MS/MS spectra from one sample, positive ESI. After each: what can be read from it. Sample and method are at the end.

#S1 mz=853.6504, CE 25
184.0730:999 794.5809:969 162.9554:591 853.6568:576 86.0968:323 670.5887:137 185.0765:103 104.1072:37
Losses from the precursor: C3H9N to 794.5809. Fragments with one fitting formula: 86.0968 C5H12N+. RT 827 s.

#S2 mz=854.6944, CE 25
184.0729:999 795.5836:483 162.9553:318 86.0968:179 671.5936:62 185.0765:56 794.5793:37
C50H97NO7P+; most likely C50H96NO7P as [M+H]+. No structure assigned. A better scan would help confirm this. Confidence 0.70. The spectrum may be mixed. RT 828 s.
Annotated peaks: 86.0968 C5H12N+; 184.0729 C5H15NO4P+

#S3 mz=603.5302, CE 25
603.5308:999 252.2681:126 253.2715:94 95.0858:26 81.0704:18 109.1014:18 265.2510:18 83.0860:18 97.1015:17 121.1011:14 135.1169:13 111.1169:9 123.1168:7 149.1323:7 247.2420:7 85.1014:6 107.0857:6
Fragments with one fitting formula: 149.1323 C11H17+, 135.1169 C10H15+, 123.1168 C9H15+, 121.1011 C9H13+, 111.1169 C8H15+, 109.1014 C8H13+, 97.1015 C7H13+, 95.0858 C7H11+, 83.0860 C6H11+, 81.0704 C6H9+. RT 828 s.

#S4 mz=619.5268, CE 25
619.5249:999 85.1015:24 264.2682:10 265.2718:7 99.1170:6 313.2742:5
Ion formula probably C37H72NaO5+. RT 829 s.
Annotated peaks: 85.1015 C6H13+; 99.1170 C7H15+; 313.2742 C19H37O3+; 619.5249 C37H72NaO5+ precursor

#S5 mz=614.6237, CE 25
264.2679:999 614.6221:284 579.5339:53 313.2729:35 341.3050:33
Ion formula probably C42H80NO+. Confidence 0.68. RT 829 s.
Annotated peaks: 264.2679 C18H34N+; 614.6221 C42H80NO+ precursor

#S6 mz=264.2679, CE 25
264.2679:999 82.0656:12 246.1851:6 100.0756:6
Composition C18H34N+; not identified further. May be an in-source fragment. RT 830 s.

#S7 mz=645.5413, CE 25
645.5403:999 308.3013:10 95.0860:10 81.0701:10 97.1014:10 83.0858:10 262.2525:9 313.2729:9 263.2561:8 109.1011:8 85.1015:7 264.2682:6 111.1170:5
Ion formula probably C39H74NaO5+. Confidence 0.52. RT 830 s.
Annotated peaks: 81.0701 C6H9+; 83.0858 C6H11+; 85.1015 C6H13+; 95.0860 C7H11+; 97.1014 C7H13+; 109.1011 C8H13+; 111.1170 C8H15+; 645.5403 C39H74NaO5+ precursor

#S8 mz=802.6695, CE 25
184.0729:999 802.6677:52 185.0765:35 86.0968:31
Probably PC O-38:1, C46H92NO7P, as [M+H]+. Confidence 0.89. RT 830 s.
Annotated peaks: 184.0729 C5H15NO4P+; 802.6677 C46H93NO7P+ precursor

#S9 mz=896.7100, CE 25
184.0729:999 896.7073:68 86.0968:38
Probably PC 44:3, C52H98NO8P, as [M+H]+. Confidence 0.87. RT 834 s.
Annotated peaks: 184.0729 C5H15NO4P+; 896.7073 C52H99NO8P+ precursor

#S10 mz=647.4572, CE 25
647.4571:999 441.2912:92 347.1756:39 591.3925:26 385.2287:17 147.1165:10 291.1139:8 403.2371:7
Tentatively Irgafos 168, CC(C)(C)c1ccc(OP(Oc2ccc(C(C)(C)C)cc2C(C)(C)C)Oc2ccc(C(C)(C)C)cc2C(C)(C)C)c(C(C)(C)C)c1 or a related isomer (C42H63O3P, [M+H]+). Class: Benzene and substituted derivatives. Confidence 0.54. RT 835 s.
Annotated peaks: 147.1165 C11H15+; 291.1139 C16H20O3P+; 647.4571 C42H64O3P+ precursor
Possible structures for C42H63O3P [M+H]+ (probability): 0.31 Irgafos 168, CC(C)(C)c1ccc(OP(Oc2ccc(C(C)(C)C)cc2C(C)(C)C)Oc2ccc(C(C)(C)C)cc2C(C)(C)C)c(C(C)(C)C)c1; 0.07 tris(3,5-ditert-butylphenyl) phosphite, CC(C)(C)c1cc(OP(Oc2cc(C(C)(C)C)cc(C(C)(C)C)c2)Oc2cc(C(C)(C)C)cc(C(C)(C)C)c2)cc(C(C)(C)C)c1; 0.62 something else

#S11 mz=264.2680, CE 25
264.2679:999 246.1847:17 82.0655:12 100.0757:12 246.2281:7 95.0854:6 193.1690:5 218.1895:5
Composition C18H34N+; not identified further. A better scan would help confirm this. RT 836 s.

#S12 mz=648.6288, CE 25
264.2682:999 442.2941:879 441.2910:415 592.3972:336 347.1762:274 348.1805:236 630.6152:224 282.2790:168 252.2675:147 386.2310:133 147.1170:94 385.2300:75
C42H82NO3+; most likely C42H81NO3 as [M+H]+. No structure assigned. The spectrum may be mixed. RT 836 s.

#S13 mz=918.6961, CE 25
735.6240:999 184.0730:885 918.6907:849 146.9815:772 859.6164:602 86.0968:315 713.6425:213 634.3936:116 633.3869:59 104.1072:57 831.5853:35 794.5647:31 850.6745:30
Fragments with one fitting formula: 104.1072 C5H14NO+, 86.0968 C5H12N+. RT 836 s.

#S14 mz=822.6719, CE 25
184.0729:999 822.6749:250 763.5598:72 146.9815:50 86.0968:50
Ion formula probably C47H94NNaO6P+. Another ion of the same compound would help confirm this. Confidence 0.50. RT 837 s.
Annotated peaks: 86.0968 C5H12N+; 146.9815 C2H5NaO4P+; 822.6749 C47H94NNaO6P+ precursor

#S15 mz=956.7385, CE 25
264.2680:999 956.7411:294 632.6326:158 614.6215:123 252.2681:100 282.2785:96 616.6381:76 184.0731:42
Tentatively the lipid Hex2Cer 42:1;O2 (C54H103NO13, [M+H-H2O]+). Confidence 0.66. RT 838 s.
Annotated peaks: 252.2681 C17H34N+; 264.2680 C18H34N+; 282.2785 C18H36NO+; 616.6381 C42H82NO+; 632.6326 C42H82NO2+; 956.7411 C54H102NO12+ precursor

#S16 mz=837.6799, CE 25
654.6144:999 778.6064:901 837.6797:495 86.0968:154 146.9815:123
Probably SM 42:1;O2, C47H95N2O6P, as [M+Na]+. Confidence 0.84. RT 840 s.
Annotated peaks: 86.0968 C5H12N+; 146.9815 C2H5NaO4P+; 654.6144 C42H81NNaO2+ (C5H14NO4P lost); 778.6064 C44H86NNaO6P+ (C3H9N lost); 837.6797 C47H95N2NaO6P+ precursor

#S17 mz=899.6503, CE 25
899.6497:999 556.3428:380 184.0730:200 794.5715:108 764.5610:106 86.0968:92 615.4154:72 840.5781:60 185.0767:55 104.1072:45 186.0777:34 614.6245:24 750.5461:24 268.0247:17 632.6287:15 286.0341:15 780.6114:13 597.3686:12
Losses from the precursor: C3H9N to 840.5781. Fragments with one fitting formula: 104.1072 C5H14NO+, 86.0968 C5H12N+. RT 841 s.

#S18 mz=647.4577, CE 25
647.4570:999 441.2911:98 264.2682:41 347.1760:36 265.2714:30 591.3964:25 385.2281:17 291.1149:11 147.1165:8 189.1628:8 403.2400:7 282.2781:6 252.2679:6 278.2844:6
C42H64O3P+; most likely C42H63O3P as [M+H]+. No structure assigned. Class: Benzene and substituted derivatives. Confidence 0.85. RT 842 s.
Annotated peaks: 147.1165 C11H15+; 291.1149 C16H20O3P+; 403.2400 C24H36O3P+; 591.3964 C38H56O3P+ (C4H8 lost); 647.4570 C42H64O3P+ precursor
Possible structures for C42H63O3P [M+H]+ (probability): 0.30 Irgafos 168, CC(C)(C)c1ccc(OP(Oc2ccc(C(C)(C)C)cc2C(C)(C)C)Oc2ccc(C(C)(C)C)cc2C(C)(C)C)c(C(C)(C)C)c1; 0.04 tris(3,5-ditert-butylphenyl) phosphite, CC(C)(C)c1cc(OP(Oc2cc(C(C)(C)C)cc(C(C)(C)C)c2)Oc2cc(C(C)(C)C)cc(C(C)(C)C)c2)cc(C(C)(C)C)c1; 0.66 something else

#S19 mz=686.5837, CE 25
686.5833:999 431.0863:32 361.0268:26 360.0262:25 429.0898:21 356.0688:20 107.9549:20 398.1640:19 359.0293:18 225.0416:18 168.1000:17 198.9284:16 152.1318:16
Composition C42H81KNO3+; not identified further. Another ion of the same compound would help confirm this. RT 842 s.

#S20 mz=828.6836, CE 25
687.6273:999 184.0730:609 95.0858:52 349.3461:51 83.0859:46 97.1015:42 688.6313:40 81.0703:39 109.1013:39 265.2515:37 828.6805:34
C48H95NO7P+; most likely C48H94NO7P as [M+H]+. No structure assigned. Class: Glycerophospholipids. A better scan would help confirm this. Confidence 0.93. The spectrum may be mixed. RT 843 s.
Annotated peaks: 83.0859 C6H11+; 95.0858 C7H11+; 97.1015 C7H13+; 184.0730 C5H15NO4P+; 349.3461 C24H45O+; 687.6273 C45H83O4+ (C3H12NO3P lost); 828.6805 C48H95NO7P+ precursor

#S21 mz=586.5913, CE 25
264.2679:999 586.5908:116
C40H76NO+; most likely C40H79NO3 as [M+H-2H2O]+. No structure assigned. Class: Sphingolipids. Confidence 0.85. RT 844 s.
Annotated peaks: 264.2679 C18H34N+; 586.5908 C40H76NO+ precursor

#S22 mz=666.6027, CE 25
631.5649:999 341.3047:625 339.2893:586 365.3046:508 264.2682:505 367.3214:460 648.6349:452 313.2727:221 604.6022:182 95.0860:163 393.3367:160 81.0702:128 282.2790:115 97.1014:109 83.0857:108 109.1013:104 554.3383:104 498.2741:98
Composition C41H80NO5+; not identified further. Class: Glycerolipids. A better scan would help confirm this. Confidence 0.94. RT 844 s.
Annotated peaks: 81.0702 C6H9+; 83.0857 C6H11+; 95.0860 C7H11+; 97.1014 C7H13+; 109.1013 C8H13+; 264.2682 C18H34N+; 282.2790 C18H36NO+; 339.2893 C21H39O3+; 341.3047 C21H41O3+; 365.3046 C23H41O3+; 367.3214 C23H43O3+; 393.3367 C25H45O3+; 604.6022 C40H78NO2+ (CH2O3 lost); 631.5649 C41H75O4+ (H2O + NH3 lost)

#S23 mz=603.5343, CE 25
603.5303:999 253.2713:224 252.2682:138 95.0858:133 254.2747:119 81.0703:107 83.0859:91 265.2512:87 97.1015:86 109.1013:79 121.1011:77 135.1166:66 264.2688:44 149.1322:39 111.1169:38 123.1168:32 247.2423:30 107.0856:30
Fragments with one fitting formula: 149.1322 C11H17+, 135.1166 C10H15+, 123.1168 C9H15+, 121.1011 C9H13+, 111.1169 C8H15+, 109.1013 C8H13+, 107.0856 C8H11+, 97.1015 C7H13+, 95.0858 C7H11+, 83.0859 C6H11+, 81.0703 C6H9+. RT 844 s.

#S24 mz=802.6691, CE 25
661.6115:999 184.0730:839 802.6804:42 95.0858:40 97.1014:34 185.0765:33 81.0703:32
Probably PC O-38:1, C46H92NO7P, as [M+H]+. Confidence 0.78. The spectrum may be mixed. RT 845 s.
Annotated peaks: 95.0858 C7H11+; 184.0730 C5H15NO4P+; 661.6115 C43H81O4+ (C3H12NO3P lost)

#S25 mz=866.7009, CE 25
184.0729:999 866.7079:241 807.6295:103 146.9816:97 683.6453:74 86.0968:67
Losses from the precursor: C3H9N to 807.6295. Fragments with one fitting formula: 86.0968 C5H12N+. RT 848 s.

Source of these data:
Species: Homo sapiens
Acquired on: ABI Sciex 6600 TripleTOF
This injection: strain: PLC/PRF/5 (PLC) hepatocellular carcinoma cell line; material: Cultured cells; genotype: circLARP2 knockout; chromatography: HILIC; ACQUITY UPLC BEH Amide (100 x 2.1mm,1.7um)
Title: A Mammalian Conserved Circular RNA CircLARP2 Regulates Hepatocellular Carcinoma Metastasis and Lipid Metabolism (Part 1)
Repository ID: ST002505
